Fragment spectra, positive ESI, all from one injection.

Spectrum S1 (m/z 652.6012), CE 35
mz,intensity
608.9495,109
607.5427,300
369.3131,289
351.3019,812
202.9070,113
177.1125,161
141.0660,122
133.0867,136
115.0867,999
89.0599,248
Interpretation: By mass alone: 141.0660 C6H9N2O2+, 115.0867 C5H11N2O+, 89.0599 C4H9O2+. Often a marker: 89.0599 (polyethylene glycol unit); isomers are possible. The spectrum may be mixed. RT 7.9 min.

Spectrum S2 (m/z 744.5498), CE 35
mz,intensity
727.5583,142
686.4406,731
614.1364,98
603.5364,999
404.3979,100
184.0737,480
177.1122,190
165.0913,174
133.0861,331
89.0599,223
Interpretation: By mass alone: 165.0913 C10H13O2+, 89.0599 C4H9O2+. Often a marker: 89.0599 (polyethylene glycol unit); isomers are possible. RT 7.9 min.

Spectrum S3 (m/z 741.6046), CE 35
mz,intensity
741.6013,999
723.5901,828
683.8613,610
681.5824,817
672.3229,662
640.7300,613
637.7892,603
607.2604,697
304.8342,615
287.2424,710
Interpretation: Best ion formula, uncertain: C47H81O6+. Some main peaks are unassigned, so the spectrum may be mixed. RT 8.0 min.

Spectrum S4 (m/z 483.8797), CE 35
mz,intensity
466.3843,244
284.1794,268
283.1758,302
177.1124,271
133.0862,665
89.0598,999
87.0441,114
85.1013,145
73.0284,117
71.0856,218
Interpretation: By mass alone: 89.0598 C4H9O2+, 87.0441 C4H7O2+, 85.1013 C6H13+, 73.0284 C3H5O2+, 71.0856 C5H11+. Often a marker: 89.0598 (polyethylene glycol unit); isomers are possible. The spectrum may be mixed. RT 7.9 min.

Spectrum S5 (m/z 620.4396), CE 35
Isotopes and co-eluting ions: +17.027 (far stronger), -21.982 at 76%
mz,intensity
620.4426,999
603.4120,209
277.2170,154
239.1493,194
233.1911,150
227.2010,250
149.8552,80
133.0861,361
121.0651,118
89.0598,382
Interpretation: Neutral losses: NH3 to 603.4120. By mass alone: 121.0651 C8H9O+, 89.0598 C4H9O2+. Often a marker: 89.0598 (polyethylene glycol unit); isomers are possible. RT 7.9 min.

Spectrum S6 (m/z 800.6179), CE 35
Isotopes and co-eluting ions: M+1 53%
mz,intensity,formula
186.0783,90,
185.0772,223,
184.0737,999,C5H15NO4P+
125.0000,77,C2H6O4P+
Interpretation: Best ion formula, uncertain: C45H87NO8P+. Likely class: Glycerophospholipids. Estimated probability 0.89. RT 8.0 min.

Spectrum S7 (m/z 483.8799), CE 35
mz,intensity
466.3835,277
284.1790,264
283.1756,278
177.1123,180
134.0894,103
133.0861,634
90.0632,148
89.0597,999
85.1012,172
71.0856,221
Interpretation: By mass alone: 89.0597 C4H9O2+, 85.1012 C6H13+, 71.0856 C5H11+. Often a marker: 89.0597 (polyethylene glycol unit); isomers are possible. The spectrum may be mixed. RT 8.0 min.

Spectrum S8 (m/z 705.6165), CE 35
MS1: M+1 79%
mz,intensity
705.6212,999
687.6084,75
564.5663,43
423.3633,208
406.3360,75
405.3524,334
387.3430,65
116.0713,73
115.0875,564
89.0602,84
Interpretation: By mass alone: 116.0713 C5H10NO2+, 89.0602 C4H9O2+. RT 7.9 min.

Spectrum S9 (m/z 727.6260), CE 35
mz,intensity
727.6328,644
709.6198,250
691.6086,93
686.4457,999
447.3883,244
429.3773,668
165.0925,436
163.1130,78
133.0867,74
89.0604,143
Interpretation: Best ion formula, uncertain: C43H84NO7+. What was isolated is the M+1 isotope of that ion. The spectrum may be mixed. RT 8.0 min.

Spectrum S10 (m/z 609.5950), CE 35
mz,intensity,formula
546.5260,797,C36H68NO2+ (loss of C2H9NO)
528.5155,128,C36H66NO+ (loss of C2H11NO2)
355.0710,83,
299.0622,58,
282.2799,104,C18H36NO+
264.2692,999,C18H34N+
262.2536,304,C18H32N+
252.2685,60,C17H34N+
Interpretation: Tentatively the lipid Cer 38:2;O2 (C38H73NO3, [M+NH4]+). Estimated probability 0.57. RT 7.9 min.

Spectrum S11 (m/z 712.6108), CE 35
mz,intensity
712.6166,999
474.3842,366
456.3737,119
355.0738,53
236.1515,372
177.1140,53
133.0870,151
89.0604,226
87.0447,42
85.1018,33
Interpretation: By mass alone: 87.0447 C4H7O2+, 85.1018 C6H13+. The spectrum may be mixed. RT 7.9 min.

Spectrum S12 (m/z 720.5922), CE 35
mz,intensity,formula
720.5985,274,precursor
611.1164,42,
583.0352,47,
454.2971,60,
334.7356,45,
327.8659,43,
258.8901,49,
184.0751,999,C12H10NO+
125.0008,55,C2H6O4P+
86.0969,52,C5H12N+
Interpretation: Likely formula C40H82NO7P ([M+H]+, ion C40H83NO7P+). A better scan would help confirm this. Estimated probability 0.87. RT 8.0 min.

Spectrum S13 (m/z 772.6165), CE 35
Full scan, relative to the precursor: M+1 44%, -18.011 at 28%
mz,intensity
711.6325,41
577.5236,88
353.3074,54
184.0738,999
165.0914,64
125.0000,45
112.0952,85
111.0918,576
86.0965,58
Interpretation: By mass alone: 165.0914 C10H13O2+, 111.0918 C6H11N2+, 86.0965 C5H12N+. RT 7.9 min.

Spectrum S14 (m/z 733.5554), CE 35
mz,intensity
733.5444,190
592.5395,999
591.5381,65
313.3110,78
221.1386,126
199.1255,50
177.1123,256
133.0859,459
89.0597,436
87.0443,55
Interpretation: By mass alone: 89.0597 C4H9O2+, 87.0443 C4H7O2+. Often a marker: 89.0597 (polyethylene glycol unit); isomers are possible. The spectrum may be mixed. RT 8.0 min.

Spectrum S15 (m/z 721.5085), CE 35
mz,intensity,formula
504.5467,175,
302.3270,145,
272.9120,152,
216.9399,137,
184.0750,999,C12H10NO+
109.0596,135,
Interpretation: Best ion formula, uncertain: C44H70N2O4P+. Another ion of the same compound would help confirm this. Estimated probability 0.59. RT 7.9 min.

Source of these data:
Source: Homo sapiens
Mass spectrometer: Obitrap ID-X Tribrid
Material: tibial bone
Clinical group: deceased body donor
Method: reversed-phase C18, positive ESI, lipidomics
Time: 219 days post-mortem
Decomposition stage: Skeletonised
Title: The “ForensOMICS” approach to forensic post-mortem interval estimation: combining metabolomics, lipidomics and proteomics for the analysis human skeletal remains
